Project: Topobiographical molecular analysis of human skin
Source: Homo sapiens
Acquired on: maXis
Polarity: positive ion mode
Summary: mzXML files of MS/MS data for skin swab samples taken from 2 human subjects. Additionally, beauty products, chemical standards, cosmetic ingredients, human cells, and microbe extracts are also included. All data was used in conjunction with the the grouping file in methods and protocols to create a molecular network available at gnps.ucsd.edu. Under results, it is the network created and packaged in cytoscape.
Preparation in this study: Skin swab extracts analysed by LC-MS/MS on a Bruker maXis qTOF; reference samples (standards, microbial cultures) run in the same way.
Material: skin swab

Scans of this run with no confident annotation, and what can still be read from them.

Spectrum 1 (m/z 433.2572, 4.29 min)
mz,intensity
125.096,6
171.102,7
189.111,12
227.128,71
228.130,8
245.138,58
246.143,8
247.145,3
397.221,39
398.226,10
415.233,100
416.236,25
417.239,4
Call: Ion formula probably C25H37O6+. The call may need more than this one scan.

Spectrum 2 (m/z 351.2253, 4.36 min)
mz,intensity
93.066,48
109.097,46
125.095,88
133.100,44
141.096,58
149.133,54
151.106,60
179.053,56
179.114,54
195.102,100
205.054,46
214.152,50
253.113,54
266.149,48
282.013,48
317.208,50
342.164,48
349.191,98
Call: Ion formula probably C22H32NaO2+. Another ion of the same compound would help confirm this.

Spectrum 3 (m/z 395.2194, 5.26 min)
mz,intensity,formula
105.032,9,C7H5O+
105.052,8,C4H9O3+
117.000,7,
129.056,7,C6H9O3+
155.036,6,
177.090,100,C11H13O2+
178.093,28,
201.108,8,
233.081,6,C13H13O4+
251.097,6,
252.141,7,
274.037,6,
275.206,6,
296.152,6,
338.118,7,
358.224,7,
359.305,6,
393.228,13,
Call: Ion formula probably C25H31O4+. This scan alone may not settle the call.

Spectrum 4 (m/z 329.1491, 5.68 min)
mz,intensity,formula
105.033,36,C7H5O+
111.079,6,C7H11O+
119.048,29,C8H7O+
149.060,100,C9H9O2+
150.063,10,
163.076,30,C10H11O2+
164.079,14,
172.116,7,
228.141,6,
232.210,7,
237.141,6,
247.212,6,
279.232,6,
291.229,7,
296.294,6,
303.696,7,
327.160,7,
327.243,6,
Call: Ion formula probably C18H21N2O4+.

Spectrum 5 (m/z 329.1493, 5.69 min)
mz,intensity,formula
102.096,7,
105.033,27,C7H5O+
119.050,14,C8H7O+
125.097,8,C8H13O+
133.109,7,
149.059,100,C9H9O2+
150.061,6,
163.075,59,C10H11O2+
164.081,14,
169.158,7,
199.096,7,C10H15O4+
200.969,7,
209.111,6,
293.217,7,
296.228,8,
302.201,7,
311.188,7,
327.339,14,
Call: Ion formula probably C18H21N2O4+.

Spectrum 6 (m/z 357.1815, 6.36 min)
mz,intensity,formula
91.055,6,C7H7+
105.034,41,C7H5O+
107.078,6,
119.048,34,C8H7O+
120.052,5,
163.075,100,C10H11O2+
177.090,47,C11H13O2+
178.094,6,
197.045,6,
209.070,5,C13H9N2O+
229.091,6,
284.137,6,
293.285,6,
314.970,5,
326.154,6,
332.312,5,
338.338,10,
339.333,9,
Call: Ion formula probably C20H25N2O4+.

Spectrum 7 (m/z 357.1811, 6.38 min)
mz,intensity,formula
91.052,12,C7H7+
92.058,7,
105.033,81,C7H5O+
105.069,7,C8H9+
106.037,7,
119.049,35,C8H7O+
163.075,100,C10H11O2+
164.079,10,
177.091,52,C11H13O2+
184.070,7,
296.286,7,
308.329,6,
324.329,8,
337.943,7,
338.291,8,
338.341,31,
355.118,11,
355.282,10,
Call: Ion formula probably C20H25N2O4+.

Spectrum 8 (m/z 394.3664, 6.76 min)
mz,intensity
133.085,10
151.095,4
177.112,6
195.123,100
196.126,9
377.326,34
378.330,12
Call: Ion formula probably C23H49NNaO2+. Another ion of the same compound would help confirm this.

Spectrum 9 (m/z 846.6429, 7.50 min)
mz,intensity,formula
115.077,9,
179.146,9,
219.121,9,C10H19O5+
245.132,10,C19H17+
283.216,15,
283.263,100,C18H35O2+
284.262,9,
365.135,11,
452.774,10,
519.911,9,
560.849,11,
631.335,10,
640.113,9,
642.303,9,
829.580,24,
830.585,13,
841.585,10,
844.089,15,
Call: Ion formula probably C43H92NO14+. This scan alone may not settle the call.
Chance of each structure for C43H88O14 [M+NH4]+: CCCCOC(C)COC(C)COC(C)COC(C)COC(C)COC(C)COC(C)COC(C)COC(C)COC(C)COC(C)COC(C)COC(C)CO, p=14%; CCCCOCC(C)OCC(C)OCC(C)OCC(C)OCC(C)OCC(C)OCC(C)OCC(C)OCC(C)OCC(C)OCC(C)OCC(C)OCC(C)O (in silico), p=5%; not listed, p=81%

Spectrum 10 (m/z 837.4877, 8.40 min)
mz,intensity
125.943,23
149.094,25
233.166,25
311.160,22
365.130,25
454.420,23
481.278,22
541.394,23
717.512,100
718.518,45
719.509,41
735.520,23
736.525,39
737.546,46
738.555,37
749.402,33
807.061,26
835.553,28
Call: Ion formula probably C45H71O14+. The selected precursor is its M+2 isotope peak.

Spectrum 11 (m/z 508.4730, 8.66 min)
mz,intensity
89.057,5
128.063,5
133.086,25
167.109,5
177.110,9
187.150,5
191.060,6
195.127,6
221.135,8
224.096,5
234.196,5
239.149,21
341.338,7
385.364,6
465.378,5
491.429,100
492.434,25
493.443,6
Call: Ion formula probably C32H62NO3+. This scan alone may not settle the call.

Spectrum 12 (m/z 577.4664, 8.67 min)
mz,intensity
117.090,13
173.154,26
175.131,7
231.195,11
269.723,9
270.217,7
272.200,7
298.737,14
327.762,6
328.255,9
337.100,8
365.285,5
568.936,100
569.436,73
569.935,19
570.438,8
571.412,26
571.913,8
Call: Ion formula probably C32H65O8+.

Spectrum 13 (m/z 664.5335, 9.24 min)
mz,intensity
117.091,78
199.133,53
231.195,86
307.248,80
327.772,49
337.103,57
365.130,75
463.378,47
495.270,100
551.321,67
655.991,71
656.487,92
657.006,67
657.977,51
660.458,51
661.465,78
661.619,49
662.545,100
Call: Ion formula probably C36H74NO9+. This scan alone may not settle the call.
